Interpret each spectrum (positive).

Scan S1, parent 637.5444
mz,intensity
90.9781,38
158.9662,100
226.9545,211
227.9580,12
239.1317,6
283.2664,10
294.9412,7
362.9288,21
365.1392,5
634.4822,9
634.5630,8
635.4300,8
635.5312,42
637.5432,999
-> Likely inorganic or metal-containing ion. Eluted at 11.8 min.

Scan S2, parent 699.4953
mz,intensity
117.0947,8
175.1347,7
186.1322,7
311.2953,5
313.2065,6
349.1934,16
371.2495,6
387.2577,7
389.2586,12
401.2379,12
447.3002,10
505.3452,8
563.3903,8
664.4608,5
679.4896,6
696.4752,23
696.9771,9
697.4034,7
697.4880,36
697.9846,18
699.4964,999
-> Neutral losses: HF to 679.4896, H2O + NH3 to 664.4608. Eluted at 9.0 min.

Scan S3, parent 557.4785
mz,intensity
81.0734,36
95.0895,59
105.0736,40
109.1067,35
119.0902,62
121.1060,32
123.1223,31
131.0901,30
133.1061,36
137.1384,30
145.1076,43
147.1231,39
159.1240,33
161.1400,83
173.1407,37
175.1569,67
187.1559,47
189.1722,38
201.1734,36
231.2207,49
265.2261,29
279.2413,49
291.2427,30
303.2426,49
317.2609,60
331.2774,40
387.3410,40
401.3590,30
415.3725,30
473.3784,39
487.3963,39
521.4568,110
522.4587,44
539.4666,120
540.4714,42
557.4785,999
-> Neutral losses: H2O to 539.4666, 2 H2O to 521.4568. Fragments with one fitting formula: 161.1400 C6H17N4O+. Candidate ion formulas, none certain: C34H61N4O2+ 0.26. Eluted at 6.6 min.

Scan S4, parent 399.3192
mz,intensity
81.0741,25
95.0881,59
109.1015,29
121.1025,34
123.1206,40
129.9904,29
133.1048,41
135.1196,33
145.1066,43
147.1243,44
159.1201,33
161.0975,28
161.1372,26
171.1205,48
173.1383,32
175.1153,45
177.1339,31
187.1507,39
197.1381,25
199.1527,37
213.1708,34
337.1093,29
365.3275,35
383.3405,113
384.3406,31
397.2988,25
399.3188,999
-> Fragments with one fitting formula: 147.1243 C5H15N4O+, 121.1025 C9H13+. Eluted at 9.0 min.

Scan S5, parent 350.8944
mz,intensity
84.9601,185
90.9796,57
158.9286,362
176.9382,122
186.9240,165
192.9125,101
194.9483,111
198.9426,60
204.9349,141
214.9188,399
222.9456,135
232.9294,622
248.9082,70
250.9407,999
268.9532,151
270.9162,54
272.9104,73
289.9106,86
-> Likely inorganic or metal-containing ion. Eluted at 12.2 min.

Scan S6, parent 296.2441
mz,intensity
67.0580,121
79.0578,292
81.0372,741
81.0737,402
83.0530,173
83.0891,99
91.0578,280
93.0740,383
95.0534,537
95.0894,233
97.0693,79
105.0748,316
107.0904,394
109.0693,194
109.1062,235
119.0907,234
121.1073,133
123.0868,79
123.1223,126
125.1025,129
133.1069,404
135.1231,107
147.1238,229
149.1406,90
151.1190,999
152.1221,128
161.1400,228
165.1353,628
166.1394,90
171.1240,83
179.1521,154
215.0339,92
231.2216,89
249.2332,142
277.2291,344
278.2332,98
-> Fragments with one fitting formula: 161.1400 C6H17N4O+, 149.1406 C5H17N4O+, 147.1238 C5H15N4O+. Eluted at 6.8 min.

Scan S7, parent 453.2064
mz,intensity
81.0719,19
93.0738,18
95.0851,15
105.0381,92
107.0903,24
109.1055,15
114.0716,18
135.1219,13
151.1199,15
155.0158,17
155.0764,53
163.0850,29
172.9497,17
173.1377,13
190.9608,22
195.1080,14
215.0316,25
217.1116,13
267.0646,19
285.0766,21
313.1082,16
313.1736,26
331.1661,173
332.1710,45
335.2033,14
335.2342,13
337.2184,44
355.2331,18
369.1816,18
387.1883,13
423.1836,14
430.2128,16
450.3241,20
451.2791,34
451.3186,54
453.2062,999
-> Neutral losses: H3PO4 to 355.2331. Fragments with one fitting formula: 81.0719 C6H9+. Eluted at 6.7 min.

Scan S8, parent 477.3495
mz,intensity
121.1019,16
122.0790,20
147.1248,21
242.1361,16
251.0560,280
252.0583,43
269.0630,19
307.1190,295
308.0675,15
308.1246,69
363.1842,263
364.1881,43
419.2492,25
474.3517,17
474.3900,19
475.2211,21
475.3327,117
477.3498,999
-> Fragments with one fitting formula: 147.1248 C5H15N4O+, 121.1019 C9H13+. Eluted at 8.0 min.

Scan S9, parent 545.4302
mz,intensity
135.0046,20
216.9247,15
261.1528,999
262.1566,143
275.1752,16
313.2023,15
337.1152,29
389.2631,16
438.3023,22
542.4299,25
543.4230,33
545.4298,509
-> Candidate ion formulas, none certain: C33H57N2O4+ 0.11. Eluted at 9.9 min.

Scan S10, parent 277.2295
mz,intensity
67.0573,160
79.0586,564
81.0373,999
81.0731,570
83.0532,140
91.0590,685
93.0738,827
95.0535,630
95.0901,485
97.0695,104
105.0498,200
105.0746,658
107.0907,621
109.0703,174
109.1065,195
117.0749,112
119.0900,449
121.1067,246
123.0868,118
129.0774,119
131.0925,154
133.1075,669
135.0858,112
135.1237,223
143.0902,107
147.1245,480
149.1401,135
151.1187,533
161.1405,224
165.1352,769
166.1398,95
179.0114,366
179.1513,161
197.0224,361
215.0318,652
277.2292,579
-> Unassigned. Eluted at 6.7 min.

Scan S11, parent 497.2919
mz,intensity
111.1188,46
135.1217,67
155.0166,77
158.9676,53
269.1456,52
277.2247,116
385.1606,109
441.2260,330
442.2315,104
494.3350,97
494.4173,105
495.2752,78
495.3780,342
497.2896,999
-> Neutral losses: C4H8 to 441.2260. Fragments with one fitting formula: 111.1188 C8H15+. Eluted at 8.2 min.

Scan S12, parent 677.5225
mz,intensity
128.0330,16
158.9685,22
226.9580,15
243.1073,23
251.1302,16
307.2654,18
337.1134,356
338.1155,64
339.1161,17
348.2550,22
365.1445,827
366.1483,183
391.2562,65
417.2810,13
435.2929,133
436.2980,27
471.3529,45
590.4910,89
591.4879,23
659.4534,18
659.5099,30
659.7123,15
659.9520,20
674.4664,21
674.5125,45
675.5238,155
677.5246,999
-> Candidate ion formulas, none certain: C36H74N2O7P+ 0.30. Eluted at 10.3 min.

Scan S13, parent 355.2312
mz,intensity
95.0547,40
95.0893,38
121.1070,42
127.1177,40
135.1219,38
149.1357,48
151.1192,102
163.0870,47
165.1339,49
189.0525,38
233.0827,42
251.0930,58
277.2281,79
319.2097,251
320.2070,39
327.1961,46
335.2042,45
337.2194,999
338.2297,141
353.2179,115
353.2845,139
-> Neutral losses: H2O to 337.2194, 2 H2O to 319.2097. Eluted at 6.8 min.

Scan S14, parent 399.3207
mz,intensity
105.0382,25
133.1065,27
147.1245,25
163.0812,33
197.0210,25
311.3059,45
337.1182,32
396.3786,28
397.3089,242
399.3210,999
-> Fragments with one fitting formula: 147.1245 C5H15N4O+. Candidate ion formulas, none certain: C22H43N2O4+ 0.09. Eluted at 8.1 min.

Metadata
Sample origin: Homo sapiens
Acquired on: impact
Method: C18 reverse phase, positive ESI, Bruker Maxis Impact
Clinical group: type 1 diabetes
Material: feces
Extract: methanol-water (1:1)
Project: SEED Grants - - Fecal
